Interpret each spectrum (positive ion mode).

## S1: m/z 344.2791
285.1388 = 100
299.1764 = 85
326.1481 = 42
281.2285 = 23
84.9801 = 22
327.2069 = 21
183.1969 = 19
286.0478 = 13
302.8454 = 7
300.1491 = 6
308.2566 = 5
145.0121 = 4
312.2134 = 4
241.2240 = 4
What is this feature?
Ion formula probably C19H38NO4+. This scan alone may not settle the call. Much of the strong signal is not assigned to this ion. Eluted at 532 s.

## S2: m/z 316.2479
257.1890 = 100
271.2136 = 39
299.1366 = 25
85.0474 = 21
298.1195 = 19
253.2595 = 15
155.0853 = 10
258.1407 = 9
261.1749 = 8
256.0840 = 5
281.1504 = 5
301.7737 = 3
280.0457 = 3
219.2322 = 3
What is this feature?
Ion formula probably C17H34NO4+. Much of the strong signal is not assigned to this ion. Eluted at 367 s.

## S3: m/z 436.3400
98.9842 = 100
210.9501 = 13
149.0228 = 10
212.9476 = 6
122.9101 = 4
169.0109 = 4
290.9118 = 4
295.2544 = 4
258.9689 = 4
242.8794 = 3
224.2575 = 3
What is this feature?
Ion formula probably C26H46NO4+. Much of the strong signal is not assigned to this ion. Eluted at 224 s.

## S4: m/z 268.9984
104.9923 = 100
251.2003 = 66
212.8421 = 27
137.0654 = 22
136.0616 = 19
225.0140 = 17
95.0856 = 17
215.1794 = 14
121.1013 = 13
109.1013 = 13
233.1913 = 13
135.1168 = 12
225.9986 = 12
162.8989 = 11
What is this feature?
Likely salt cluster ion: C6H9O6Na4+. This scan alone may not settle the call. Estimated probability 0.95. Eluted at 203 s.

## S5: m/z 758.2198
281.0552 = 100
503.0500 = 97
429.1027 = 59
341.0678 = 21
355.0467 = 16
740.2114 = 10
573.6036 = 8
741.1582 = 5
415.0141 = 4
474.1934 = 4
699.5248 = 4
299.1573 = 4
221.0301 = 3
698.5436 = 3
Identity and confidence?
Reads as siloxane background ion. This scan alone may not settle the call. Estimated probability 0.93. Eluted at 390 s.

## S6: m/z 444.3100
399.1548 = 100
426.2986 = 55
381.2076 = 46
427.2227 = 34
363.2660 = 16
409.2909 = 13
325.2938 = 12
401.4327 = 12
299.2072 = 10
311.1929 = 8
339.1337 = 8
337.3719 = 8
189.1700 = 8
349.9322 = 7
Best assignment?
Ion formula probably C27H42NO4+. Much of the strong signal is not assigned to this ion. Eluted at 541 s.

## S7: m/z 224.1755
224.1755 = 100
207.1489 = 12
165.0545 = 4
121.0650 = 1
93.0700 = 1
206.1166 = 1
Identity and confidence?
Ion formula probably C12H22N3O+. Estimated probability 0.76. Eluted at 232 s.
Peak formulas, by exact mass: 93.0700 C7H9+ (C5H13N3O lost); 121.0650 C8H9O+ (C4H13N3 lost); 207.1489 C12H19N2O+ (NH3 lost); 224.1755 C12H22N3O+ precursor

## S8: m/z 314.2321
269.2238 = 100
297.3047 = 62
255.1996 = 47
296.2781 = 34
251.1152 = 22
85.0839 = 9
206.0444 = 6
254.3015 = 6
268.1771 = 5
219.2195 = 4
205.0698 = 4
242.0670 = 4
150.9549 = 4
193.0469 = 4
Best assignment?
Composition C17H32NO4+; not identified further. This scan alone may not settle the call. Much of the strong signal is not assigned to this ion. Eluted at 318 s.

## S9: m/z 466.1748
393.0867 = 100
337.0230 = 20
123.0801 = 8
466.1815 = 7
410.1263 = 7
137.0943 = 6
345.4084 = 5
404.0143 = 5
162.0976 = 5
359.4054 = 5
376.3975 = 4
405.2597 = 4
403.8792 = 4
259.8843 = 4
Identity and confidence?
Ion formula probably C19H34NO8P2+. Another ion of the same compound would help confirm this. Estimated probability 0.62. Eluted at 348 s.
Peak formulas, by exact mass: 123.0801 C8H11O+; 337.0230 C11H15O8P2+ (C8H19N lost); 393.0867 C15H23O8P2+ (C4H11N lost)

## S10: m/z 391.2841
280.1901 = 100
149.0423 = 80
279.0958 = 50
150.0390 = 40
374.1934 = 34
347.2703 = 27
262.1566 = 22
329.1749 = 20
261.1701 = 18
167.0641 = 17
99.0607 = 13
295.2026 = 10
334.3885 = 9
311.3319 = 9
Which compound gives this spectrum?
Ion formula probably C24H39O4+. This scan alone may not settle the call. Much of the strong signal is not assigned to this ion. Eluted at 450 s.

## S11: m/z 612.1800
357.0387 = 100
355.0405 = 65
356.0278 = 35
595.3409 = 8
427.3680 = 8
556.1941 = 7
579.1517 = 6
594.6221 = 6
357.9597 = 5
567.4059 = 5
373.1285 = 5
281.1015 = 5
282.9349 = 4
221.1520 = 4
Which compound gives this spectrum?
Reads as siloxane background ion. This scan alone may not settle the call. Estimated probability 0.79. Eluted at 470 s.

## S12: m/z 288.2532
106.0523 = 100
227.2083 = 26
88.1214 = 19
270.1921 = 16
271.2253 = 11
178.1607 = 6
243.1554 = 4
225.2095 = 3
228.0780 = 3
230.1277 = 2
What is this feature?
Ion formula probably C16H34NO3+. Much of the strong signal is not assigned to this ion. Eluted at 433 s.

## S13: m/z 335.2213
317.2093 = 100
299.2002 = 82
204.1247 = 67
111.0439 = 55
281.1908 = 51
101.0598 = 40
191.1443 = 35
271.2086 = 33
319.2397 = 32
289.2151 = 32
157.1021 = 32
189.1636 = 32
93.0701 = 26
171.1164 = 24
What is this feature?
Ion C20H31O4+, likely [M+H]+ of C20H30O4; structure open. Eluted at 242 s.

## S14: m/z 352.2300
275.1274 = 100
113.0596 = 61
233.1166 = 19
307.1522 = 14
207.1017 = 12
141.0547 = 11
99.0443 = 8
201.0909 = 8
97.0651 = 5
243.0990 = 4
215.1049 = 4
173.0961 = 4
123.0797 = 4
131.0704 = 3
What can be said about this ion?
By mass alone: 141.0547 C7H9O3+, 113.0596 C6H9O2+, 99.0443 C5H7O2+, 97.0651 C6H9O+. Eluted at 333 s.

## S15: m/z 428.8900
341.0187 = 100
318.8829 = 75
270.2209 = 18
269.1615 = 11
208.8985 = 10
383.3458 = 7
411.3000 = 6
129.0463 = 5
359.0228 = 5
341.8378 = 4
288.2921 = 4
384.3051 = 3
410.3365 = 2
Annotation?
Composition C9H16Cl6O4P+; not identified further. This scan alone may not settle the call. Much of the strong signal is not assigned to this ion. Eluted at 226 s.

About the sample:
Organism: Mus musculus
MS platform: LTQ Orbitrap Velos
Study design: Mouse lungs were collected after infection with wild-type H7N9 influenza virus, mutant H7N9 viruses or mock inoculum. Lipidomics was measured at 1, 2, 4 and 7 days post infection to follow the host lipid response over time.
Sample: treatment: mock infection (PBS); material: lung; time: 1 days; method: lipidomics LC-MS/MS positive mode, LTQ Orbitrap Velos
Data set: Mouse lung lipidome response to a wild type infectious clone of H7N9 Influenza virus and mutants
